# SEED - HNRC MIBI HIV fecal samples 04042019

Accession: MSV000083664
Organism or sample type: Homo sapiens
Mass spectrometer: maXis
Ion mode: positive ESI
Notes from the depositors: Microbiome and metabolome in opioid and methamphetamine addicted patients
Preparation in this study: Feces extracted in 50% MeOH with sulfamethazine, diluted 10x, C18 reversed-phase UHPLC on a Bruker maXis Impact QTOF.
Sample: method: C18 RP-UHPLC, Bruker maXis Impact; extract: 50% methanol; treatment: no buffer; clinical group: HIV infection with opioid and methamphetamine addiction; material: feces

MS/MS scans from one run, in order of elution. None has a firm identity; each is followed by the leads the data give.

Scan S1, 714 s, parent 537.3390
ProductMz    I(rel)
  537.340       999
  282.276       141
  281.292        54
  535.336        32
Ion formula probably C30H49O8+. This scan alone may not settle the call.

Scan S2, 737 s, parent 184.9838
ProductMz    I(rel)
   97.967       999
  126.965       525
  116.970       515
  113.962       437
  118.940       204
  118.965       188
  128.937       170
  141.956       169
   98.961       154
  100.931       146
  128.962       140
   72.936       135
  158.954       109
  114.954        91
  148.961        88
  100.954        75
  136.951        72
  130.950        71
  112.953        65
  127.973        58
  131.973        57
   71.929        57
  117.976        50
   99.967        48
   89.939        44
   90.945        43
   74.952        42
Likely inorganic or metal-containing ion. Estimated probability 0.80.

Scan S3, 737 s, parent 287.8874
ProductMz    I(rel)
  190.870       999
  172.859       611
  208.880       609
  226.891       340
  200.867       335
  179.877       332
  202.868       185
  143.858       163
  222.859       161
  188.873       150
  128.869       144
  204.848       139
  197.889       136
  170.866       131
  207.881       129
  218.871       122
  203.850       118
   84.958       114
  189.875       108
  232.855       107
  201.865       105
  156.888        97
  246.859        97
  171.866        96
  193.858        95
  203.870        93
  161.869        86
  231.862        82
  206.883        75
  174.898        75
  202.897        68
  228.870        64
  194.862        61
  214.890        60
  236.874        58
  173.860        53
Likely inorganic or metal-containing ion. Estimated probability 0.80.
